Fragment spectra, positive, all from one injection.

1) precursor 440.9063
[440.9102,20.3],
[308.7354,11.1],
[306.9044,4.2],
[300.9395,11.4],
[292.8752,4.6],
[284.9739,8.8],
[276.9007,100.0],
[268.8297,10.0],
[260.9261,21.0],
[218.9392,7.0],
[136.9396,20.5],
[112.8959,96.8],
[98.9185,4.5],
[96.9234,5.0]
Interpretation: Reads as inorganic or metal-containing ion. Retention time: 23 s.

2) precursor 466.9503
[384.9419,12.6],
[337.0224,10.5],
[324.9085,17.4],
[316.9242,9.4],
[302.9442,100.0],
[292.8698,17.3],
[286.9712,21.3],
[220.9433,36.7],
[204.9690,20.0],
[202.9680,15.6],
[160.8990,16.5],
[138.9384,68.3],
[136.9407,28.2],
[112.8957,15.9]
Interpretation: Reads as inorganic or metal-containing ion. Retention time: 25 s.

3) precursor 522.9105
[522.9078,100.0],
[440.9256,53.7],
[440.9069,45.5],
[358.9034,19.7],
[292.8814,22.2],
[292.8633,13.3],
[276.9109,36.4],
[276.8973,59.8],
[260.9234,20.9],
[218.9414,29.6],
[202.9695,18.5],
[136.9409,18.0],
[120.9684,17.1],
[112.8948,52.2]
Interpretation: Reads as inorganic or metal-containing ion. Retention time: 26 s.

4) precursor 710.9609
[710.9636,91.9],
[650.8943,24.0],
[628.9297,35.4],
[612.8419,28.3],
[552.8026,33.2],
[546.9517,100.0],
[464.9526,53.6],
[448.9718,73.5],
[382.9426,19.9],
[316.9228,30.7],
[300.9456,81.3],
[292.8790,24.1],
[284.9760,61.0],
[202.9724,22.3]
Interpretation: Probably not a sample metabolite as such: salt cluster ion, C14H24O18PNa7K+. Retention time: 27 s.

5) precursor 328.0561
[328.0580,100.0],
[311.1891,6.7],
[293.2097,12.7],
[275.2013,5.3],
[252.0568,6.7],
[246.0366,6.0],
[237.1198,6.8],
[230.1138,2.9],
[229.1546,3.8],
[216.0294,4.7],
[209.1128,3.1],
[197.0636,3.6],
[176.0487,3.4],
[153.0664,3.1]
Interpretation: Unknown. Retention time: 28 s.

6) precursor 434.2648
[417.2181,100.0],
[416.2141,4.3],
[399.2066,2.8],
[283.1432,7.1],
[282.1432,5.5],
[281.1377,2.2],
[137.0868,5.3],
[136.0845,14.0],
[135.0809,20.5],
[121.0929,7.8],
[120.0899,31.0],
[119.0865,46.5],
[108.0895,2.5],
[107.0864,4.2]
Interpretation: By mass alone: 135.0809 C9H11O+, 119.0865 C9H11+. Retention time: 38 s.

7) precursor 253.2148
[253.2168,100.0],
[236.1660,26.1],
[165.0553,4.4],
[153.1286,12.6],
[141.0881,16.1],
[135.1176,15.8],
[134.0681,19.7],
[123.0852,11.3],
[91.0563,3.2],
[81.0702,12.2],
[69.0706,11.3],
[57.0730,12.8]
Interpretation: C16H29O2+; most likely C16H28O2 as [M+H]+. No structure assigned. Retention time: 53 s.

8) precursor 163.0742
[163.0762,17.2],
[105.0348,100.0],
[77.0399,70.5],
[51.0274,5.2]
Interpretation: Best ion formula, uncertain: C10H11O2+. May be an in-source fragment. Retention time: 58 s.

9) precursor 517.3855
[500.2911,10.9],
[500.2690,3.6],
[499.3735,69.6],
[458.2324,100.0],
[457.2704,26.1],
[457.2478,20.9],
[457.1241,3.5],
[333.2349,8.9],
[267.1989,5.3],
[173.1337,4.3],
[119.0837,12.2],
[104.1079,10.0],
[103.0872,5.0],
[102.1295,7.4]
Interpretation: Best ion formula, uncertain: C32H53O5+. This ion alone may not settle the call. Retention time: 69 s.

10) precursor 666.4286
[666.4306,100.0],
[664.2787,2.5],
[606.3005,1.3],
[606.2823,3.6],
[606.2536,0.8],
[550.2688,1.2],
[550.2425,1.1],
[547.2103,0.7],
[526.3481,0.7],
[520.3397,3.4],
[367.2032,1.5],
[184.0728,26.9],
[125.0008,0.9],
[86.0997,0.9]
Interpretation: Ranked ion formulas (unconfirmed): C33H65NO10P+ (score 0.18, explains 47%). Retention time: 80 s.

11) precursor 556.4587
[539.4288,28.1] = C32H59O6+ (NH3 lost),
[521.4176,100.0] = C32H57O5+ (H2O + NH3 lost),
[503.4065,30.2] = C32H55O4+ (2 H2O + NH3 lost),
[485.3979,7.0] = C32H53O3+ (H9NO3 lost),
[467.3861,6.7] = C32H51O2+ (H11NO4 lost),
[415.2821,6.6],
[405.3691,3.5],
[393.3709,3.6],
[391.3573,11.0] = C26H47O2+,
[379.2856,5.9],
[375.3620,3.8],
[361.2738,2.9],
[343.2641,4.2],
[223.1683,3.1]
Interpretation: Best ion formula, uncertain: C32H62NO6+. Retention time: 90 s.
Possible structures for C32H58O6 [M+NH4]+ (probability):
- 13,20-dioxodotriacontanedioic acid, O=C(O)CCCCCCCCCCCC(=O)CCCCCCC(=O)CCCCCCCCCCCC(=O)O: 34%
- not listed: 66%

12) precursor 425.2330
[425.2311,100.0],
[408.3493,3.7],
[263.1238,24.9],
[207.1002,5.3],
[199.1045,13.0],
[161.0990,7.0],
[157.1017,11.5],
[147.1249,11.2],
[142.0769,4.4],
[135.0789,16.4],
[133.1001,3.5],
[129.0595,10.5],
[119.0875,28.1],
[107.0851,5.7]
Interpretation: By mass alone: 157.1017 C12H13+, 147.1249 C5H15N4O+, 107.0851 C8H11+. Retention time: 106 s.

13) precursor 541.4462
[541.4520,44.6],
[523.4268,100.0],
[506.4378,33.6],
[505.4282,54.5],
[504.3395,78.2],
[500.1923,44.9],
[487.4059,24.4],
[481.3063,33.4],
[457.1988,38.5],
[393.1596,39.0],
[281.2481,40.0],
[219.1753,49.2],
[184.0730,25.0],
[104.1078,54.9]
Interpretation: Neutral losses: 2 H2O to 505.4282. By mass alone: 104.1078 C5H14NO+. Retention time: 110 s.

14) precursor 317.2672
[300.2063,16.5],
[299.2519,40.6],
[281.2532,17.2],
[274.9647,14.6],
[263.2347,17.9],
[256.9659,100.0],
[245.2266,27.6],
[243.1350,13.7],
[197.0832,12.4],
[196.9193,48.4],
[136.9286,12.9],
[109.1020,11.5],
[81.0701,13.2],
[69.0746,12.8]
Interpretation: By mass alone: 109.1020 C8H13+, 81.0701 C6H9+. Retention time: 114 s.

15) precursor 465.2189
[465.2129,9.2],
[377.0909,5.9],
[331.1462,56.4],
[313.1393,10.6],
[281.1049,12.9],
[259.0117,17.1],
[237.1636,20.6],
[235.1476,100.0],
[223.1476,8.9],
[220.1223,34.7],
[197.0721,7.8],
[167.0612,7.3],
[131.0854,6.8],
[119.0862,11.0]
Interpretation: By mass alone: 131.0854 C10H11+, 119.0862 C9H11+. Retention time: 115 s.

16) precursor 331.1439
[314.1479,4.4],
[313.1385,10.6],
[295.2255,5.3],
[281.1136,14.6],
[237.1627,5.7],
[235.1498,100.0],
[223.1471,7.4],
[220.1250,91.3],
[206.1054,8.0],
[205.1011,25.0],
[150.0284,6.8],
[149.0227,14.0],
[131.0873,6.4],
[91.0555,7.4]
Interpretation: Ranked ion formulas (unconfirmed): C18H20FN2O3+ (score 0.13, explains 67%). Retention time: 116 s.

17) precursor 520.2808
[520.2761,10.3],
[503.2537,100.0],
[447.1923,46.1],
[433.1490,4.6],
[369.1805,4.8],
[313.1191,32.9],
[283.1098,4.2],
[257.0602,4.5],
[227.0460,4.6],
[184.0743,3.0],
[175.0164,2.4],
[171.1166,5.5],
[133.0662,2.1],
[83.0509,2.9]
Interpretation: By mass alone: 171.1166 C13H15+. Ranked ion formulas (unconfirmed): C27H42N3O5S+ (score 0.43, explains 89%). Retention time: 126 s.

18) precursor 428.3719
[428.3732,100.0] = C25H50NO4+ precursor,
[411.3549,11.8],
[411.3392,3.9],
[411.3005,11.8],
[368.2281,14.9],
[347.3267,3.6],
[309.2786,78.7] = C20H37O2+,
[285.1735,9.8],
[151.1447,9.5],
[88.1112,10.9] = C5H14N+
Interpretation: Best ion formula, uncertain: C25H50NO4+. Retention time: 127 s.

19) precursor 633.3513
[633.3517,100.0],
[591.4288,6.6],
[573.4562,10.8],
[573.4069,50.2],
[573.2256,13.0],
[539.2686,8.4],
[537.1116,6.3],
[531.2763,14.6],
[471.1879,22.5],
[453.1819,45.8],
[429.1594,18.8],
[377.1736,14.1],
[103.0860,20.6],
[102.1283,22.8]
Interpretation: By mass alone: 103.0860 C4H11N2O+, 102.1283 C6H16N+. Retention time: 134 s.

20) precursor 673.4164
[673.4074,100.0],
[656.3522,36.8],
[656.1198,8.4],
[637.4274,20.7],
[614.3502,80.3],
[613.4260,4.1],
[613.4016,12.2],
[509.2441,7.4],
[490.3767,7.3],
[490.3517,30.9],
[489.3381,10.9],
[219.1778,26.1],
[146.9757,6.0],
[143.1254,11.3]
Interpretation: Best ion formula, uncertain: C33H64NNaO9P+. The selected precursor is its M+1 isotope peak. Retention time: 142 s.

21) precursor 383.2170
[249.1546,6.6],
[119.0862,100.0] = C9H11+
Interpretation: Best ion formula, uncertain: C24H31O4+. A better scan would help confirm this. Retention time: 142 s.

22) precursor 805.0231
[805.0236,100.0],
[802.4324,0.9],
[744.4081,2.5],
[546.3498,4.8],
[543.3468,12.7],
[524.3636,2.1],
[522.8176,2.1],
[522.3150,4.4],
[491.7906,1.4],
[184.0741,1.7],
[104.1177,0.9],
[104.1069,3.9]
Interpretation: By mass alone: 104.1177 C4H14N3+, 104.1069 C5H14NO+. Retention time: 149 s.

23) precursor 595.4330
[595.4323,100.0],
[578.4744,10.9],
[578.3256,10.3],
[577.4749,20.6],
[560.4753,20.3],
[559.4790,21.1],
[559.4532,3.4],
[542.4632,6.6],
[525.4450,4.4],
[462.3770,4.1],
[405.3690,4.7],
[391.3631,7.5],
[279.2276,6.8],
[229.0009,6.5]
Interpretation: Best ion formula, uncertain: C36H60NaO5+. This ion alone may not settle the call. Retention time: 154 s.

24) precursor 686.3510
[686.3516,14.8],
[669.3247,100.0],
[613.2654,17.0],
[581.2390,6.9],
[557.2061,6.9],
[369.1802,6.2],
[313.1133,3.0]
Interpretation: Neutral losses: NH3 to 669.3247. Retention time: 167 s.

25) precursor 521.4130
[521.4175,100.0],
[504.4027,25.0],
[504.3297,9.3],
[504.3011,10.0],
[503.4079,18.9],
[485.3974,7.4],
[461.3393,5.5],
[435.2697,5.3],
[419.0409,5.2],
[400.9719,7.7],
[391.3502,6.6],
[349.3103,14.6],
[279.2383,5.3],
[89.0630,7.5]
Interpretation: Neutral losses: H2O to 503.4079, 2 H2O to 485.3974. Retention time: 177 s.

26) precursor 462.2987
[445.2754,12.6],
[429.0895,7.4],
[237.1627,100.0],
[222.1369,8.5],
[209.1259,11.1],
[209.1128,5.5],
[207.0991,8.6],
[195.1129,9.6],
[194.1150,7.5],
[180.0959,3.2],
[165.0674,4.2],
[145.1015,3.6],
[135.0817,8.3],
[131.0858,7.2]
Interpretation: Neutral losses: NH3 to 445.2754. By mass alone: 131.0858 C10H11+. Retention time: 200 s.

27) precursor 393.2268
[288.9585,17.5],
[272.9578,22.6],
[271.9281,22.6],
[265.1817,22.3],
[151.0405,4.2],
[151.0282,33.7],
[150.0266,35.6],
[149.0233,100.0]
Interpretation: Best ion formula, uncertain: C22H33O6+. A better scan would help confirm this. Retention time: 202 s.

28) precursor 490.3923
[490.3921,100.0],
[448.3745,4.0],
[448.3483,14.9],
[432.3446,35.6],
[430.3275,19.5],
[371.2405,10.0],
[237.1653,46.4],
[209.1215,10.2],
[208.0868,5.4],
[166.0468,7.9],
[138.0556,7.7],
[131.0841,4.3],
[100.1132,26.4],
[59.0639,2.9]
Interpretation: Neutral losses: C3H6 to 448.3483. By mass alone: 138.0556 C7H8NO2+, 100.1132 C6H14N+. Retention time: 205 s.

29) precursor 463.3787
[463.3741,80.7] = C29H51O4+ precursor,
[446.2777,27.7],
[446.1269,11.9],
[445.3687,75.6] = C29H49O3+ (H2O lost),
[427.3510,8.6],
[403.3530,12.5],
[399.3604,14.2] = C28H47O+ (CH2O2 + H2O lost),
[238.1661,100.0],
[237.1636,72.4] = C18H21+,
[210.1183,9.1],
[209.1159,25.6] = C12H17O3+,
[177.0896,26.2] = C11H13O2+,
[135.0776,9.4],
[131.0849,13.2] = C10H11+
Interpretation: Best ion formula, uncertain: C29H51O4+. Retention time: 207 s.
Possible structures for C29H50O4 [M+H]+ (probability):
- Alpha-Tocospiro A, CC(=O)C1(O)C(C)=C(C)C(=O)C12CCC(C)(CCCC(C)CCCC(C)CCCC(C)C)O2: 21%
- CC(=O)C12OC(C)(CCCC(C)CCCC(C)CCCC(C)C)CCC1(O)C(=O)C(C)=C2C: 11%
- CC1=C(CCC(C)(O)CCCC(C)CCCC(C)CCCC(C)C)C(=O)C2(C)OC2(C)C1=O: 6%
- CC1=C(C)C(=O)C2(CCC(C)(O)CCCC(C)CCCC(C)CCCC(C)C)OC2(C)C1=O: 4%
- not listed: 58%

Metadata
Source: Homo sapiens
Clinical group: metabolic syndrome
Material: plasma
Time: visit 1
Study: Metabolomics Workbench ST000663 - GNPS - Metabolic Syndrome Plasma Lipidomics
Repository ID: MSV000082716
